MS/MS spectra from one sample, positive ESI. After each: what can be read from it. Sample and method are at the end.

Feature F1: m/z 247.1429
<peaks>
247.144 = 100 <precursor>
174.126 = 12 <C12H16N+ loss of C2H3NO2>
219.151 = 9 <C13H19N2O+ loss of CO>
120.082 = 6 <C8H10N+ loss of C6H9NO2>
175.134 = 6
132.076 = 4
215.012 = 4
230.086 = 3
173.025 = 3
227.103 = 3
220.153 = 3
245.108 = 3
91.051 = 2 <C2H7N2O2+ loss of C12H12>
</peaks>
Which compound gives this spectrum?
Ion formula probably C14H19N2O2+. Confidence 0.81. Retention time: 3.2 min.

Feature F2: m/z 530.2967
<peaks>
229.154 = 100 <C11H21N2O3+>
530.293 = 69 <precursor>
284.198 = 23
397.281 = 23
185.129 = 22 <C9H17N2O2+>
528.372 = 18
230.155 = 17
127.089 = 10
245.186 = 10 <C12H25N2O3+>
213.156 = 8
155.080 = 8
528.317 = 8
274.156 = 8
376.225 = 7
302.148 = 7
285.204 = 6
186.128 = 6 <C13H16N+>
527.822 = 5
</peaks>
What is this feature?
[M+H]+ of C27H39N5O6; a weak lead is CCC(C)C(NC(=O)C1CCCN1C(=O)C(Cc1ccccc1)NC(=O)C1CCCN1C(=O)CN)C(=O)O or something close to it. Likely class: Polypeptides. Confidence 0.50. Retention time: 3.3 min.
Possible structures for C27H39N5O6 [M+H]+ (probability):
- CC(C)CC(NC(=O)C1CCCN1C(=O)C(Cc1ccccc1)NC(=O)C1CCCN1C(=O)CN)C(=O)O: 16%
- CCC(C)C(NC(=O)C1CCCN1C(=O)C(Cc1ccccc1)NC(=O)C1CCCN1C(=O)CN)C(=O)O: 13%
- other: 71%

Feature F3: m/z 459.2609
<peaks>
459.263 = 100 <precursor>
229.154 = 48 <C11H21N2O3+>
197.127 = 22 <C10H17N2O2+>
263.137 = 20
183.150 = 17 <C10H19N2O+>
360.192 = 14 <C16H30N3O4S+ loss of C5H9NO>
169.133 = 11 <C9H17N2O+>
230.158 = 11
116.071 = 11 <C5H10NO2+>
328.223 = 10 <C16H30N3O4+ loss of C5H9NOS>
215.136 = 9
342.191 = 8
344.196 = 8
229.112 = 7 <C9H17N4OS+>
245.130 = 7
231.117 = 7
244.170 = 7
231.172 = 7
</peaks>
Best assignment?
Ion formula probably C21H39N4O5S+. Confidence 0.56. Retention time: 2.8 min.

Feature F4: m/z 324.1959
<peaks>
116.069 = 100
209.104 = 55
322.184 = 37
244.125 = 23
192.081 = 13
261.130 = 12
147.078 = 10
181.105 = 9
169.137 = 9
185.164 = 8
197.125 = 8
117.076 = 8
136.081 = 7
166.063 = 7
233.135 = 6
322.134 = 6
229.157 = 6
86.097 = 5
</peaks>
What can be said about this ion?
Small ions: 116.069 C5H10NO2+, 86.097 C5H12N+. Retention time: 2.8 min.

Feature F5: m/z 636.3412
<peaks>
376.187 = 100
636.341 = 90 <precursor>
233.129 = 89 <C13H17N2O2+>
261.124 = 78
377.192 = 37
244.128 = 20 <C10H18N3O4+>
229.151 = 17
530.283 = 15 <C28H40N3O7+ loss of C6H6N2>
234.137 = 14
279.137 = 14
521.267 = 13 <C30H37N2O6+ loss of C4H9N3O>
262.128 = 12
120.084 = 12
233.164 = 12 <C14H21N2O+>
522.273 = 11
634.358 = 9
358.223 = 8
211.142 = 7
</peaks>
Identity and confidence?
Likely formula C34H45N5O7 ([M+H]+, ion C34H46N5O7+). This scan alone may not settle the call. Confidence 0.89. Retention time: 3.1 min.

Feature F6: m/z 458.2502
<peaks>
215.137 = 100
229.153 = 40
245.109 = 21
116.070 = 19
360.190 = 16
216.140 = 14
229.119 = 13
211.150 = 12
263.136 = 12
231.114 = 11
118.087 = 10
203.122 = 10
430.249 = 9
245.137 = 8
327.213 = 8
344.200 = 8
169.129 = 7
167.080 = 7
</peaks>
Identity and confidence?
Small ions: 118.087 C5H12NO2+, 116.070 C5H10NO2+. Retention time: 2.9 min.

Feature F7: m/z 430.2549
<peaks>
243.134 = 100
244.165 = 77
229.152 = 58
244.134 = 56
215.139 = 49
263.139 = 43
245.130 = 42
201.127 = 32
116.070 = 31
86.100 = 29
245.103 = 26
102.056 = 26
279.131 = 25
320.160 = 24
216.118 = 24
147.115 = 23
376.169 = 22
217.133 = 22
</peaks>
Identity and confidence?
Small ions: 116.070 C5H10NO2+, 102.056 C4H8NO2+. Retention time: 2.9 min.

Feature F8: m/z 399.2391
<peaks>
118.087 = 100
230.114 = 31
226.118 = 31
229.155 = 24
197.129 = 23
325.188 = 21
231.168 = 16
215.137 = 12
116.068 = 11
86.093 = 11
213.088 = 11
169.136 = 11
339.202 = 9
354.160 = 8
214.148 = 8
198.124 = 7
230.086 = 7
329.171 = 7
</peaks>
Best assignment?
Small ions: 118.087 C5H12NO2+. Retention time: 3.2 min.

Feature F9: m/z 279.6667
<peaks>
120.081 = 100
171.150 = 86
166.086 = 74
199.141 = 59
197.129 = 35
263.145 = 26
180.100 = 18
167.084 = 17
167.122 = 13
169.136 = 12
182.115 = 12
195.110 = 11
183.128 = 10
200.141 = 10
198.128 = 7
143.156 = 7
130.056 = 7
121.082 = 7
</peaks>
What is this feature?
No annotation. Retention time: 3.0 min.

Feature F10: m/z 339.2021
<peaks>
116.071 = 100 <C5H10NO2+>
239.113 = 35 <C10H15N4O3+ loss of C6H12O>
261.134 = 10 <C13H17N4O2+ loss of C3H10O2>
118.089 = 9
222.090 = 7
262.141 = 7 <C15H20NO3+ loss of CH7N3O>
211.142 = 6
245.128 = 6 <C14H17N2O2+ loss of C2H10N2O2>
120.082 = 6 <C8H10N+>
221.098 = 6
279.145 = 6 <C13H19N4O3+ loss of C3H8O>
117.072 = 6 <C9H9+>
166.065 = 5 <C12H8N+ loss of C4H19N3O4>
110.073 = 5
167.096 = 5
244.128 = 5 <C10H18N3O4+ loss of C6H9N>
195.086 = 5 <C8H11N4O2+ loss of C8H16O2>
121.081 = 5
</peaks>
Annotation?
Ion formula probably C16H27N4O4+. Confidence 0.77. Retention time: 2.8 min.

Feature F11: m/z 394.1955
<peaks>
201.122 = 100 <C9H17N2O3+ loss of C10H11NO3>
263.100 = 32 <C13H15N2O4+ loss of C6H13NO2>
229.119 = 29 <C10H17N2O4+ loss of C9H11NO2>
235.107 = 22 <C12H15N2O3+ loss of C7H13NO3>
102.056 = 17 <C4H8NO2+>
116.070 = 14 <C5H10NO2+>
202.135 = 13 <C12H16N3+ loss of C7H12O6>
120.080 = 12 <C8H10N+>
394.192 = 12
230.126 = 11
247.131 = 11
190.081 = 9 <C6H12N3O4+>
229.150 = 7
244.130 = 6 <C10H18N3O4+ loss of C9H10O2>
245.102 = 6 <C11H17O6+ loss of C8H11N3>
324.162 = 6
193.135 = 6 <C11H17N2O+>
342.200 = 6
</peaks>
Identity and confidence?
Likely formula C19H27N3O6 ([M+H]+, ion C19H28N3O6+). This scan alone may not settle the call. Confidence 0.74. Retention time: 2.8 min.
Possible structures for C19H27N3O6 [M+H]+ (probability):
- Asp-Leu-Phe, CC(C)CC(NC(=O)C(N)CC(=O)O)C(=O)NC(Cc1ccccc1)C(=O)O: 7%
- Glu-Val-Phe, CC(C)C(NC(=O)C(N)CCC(=O)O)C(=O)NC(Cc1ccccc1)C(=O)O: 7%
- Asp-Ile-Phe, CCC(C)C(NC(=O)C(N)CC(=O)O)C(=O)NC(Cc1ccccc1)C(=O)O: 5%
- other: 81%

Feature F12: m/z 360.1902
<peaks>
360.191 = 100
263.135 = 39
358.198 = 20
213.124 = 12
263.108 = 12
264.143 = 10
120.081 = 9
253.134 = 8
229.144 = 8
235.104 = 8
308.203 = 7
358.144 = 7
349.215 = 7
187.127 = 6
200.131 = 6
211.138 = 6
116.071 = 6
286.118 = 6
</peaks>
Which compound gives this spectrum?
Small ions: 116.071 C5H10NO2+. Retention time: 3.0 min.

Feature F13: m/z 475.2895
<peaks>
229.153 = 100
475.289 = 44 <precursor>
473.272 = 20
183.148 = 15
230.157 = 15
376.224 = 8
229.114 = 8 <C8H18N2NaO4+>
211.142 = 7
120.079 = 6 <C6H11NNa+>
245.121 = 6 <C7H18N4NaO4+>
217.133 = 6
116.072 = 6 <C5H10NO2+>
219.145 = 4
360.223 = 4
169.132 = 4
245.188 = 4
215.142 = 4
294.180 = 4
</peaks>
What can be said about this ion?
Ion formula probably C23H40N4NaO5+. Another ion of the same compound would help confirm this. Confidence 0.71. Retention time: 3.1 min.

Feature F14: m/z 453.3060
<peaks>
215.136 = 100 <C10H19N2O3+>
453.303 = 68 <precursor>
116.071 = 52 <C5H10NO2+>
239.177 = 31
229.156 = 29
211.178 = 27 <C12H23N2O+>
340.229 = 20 <C22H30NO2+ loss of CH11N3O3>
244.129 = 16 <C10H18N3O4+>
243.141 = 11
247.132 = 11 <C15H19O3+>
112.112 = 11 <C7H14N+>
342.239 = 10
369.199 = 10
244.171 = 10 <C16H22NO+>
216.139 = 8
285.135 = 8
179.134 = 8
229.095 = 8
</peaks>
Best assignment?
Ion formula probably C23H41N4O5+. This scan alone may not settle the call. Confidence 0.78. Retention time: 3.3 min.

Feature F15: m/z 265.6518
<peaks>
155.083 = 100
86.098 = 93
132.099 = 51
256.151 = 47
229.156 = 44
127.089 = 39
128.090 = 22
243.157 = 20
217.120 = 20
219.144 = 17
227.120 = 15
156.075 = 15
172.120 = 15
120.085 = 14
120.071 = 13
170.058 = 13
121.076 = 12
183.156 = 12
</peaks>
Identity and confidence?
No annotation. Retention time: 3.1 min.

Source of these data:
Organism or sample type: Staphylococcus cohnii
Instrument: maXis
Run details: extract: methanol; medium: Tryptic Soy Broth; setting: healthy human skin isolate; material: bacterial culture supernatant extract
Data set: Staphylococcus healthy skin isolates
Repository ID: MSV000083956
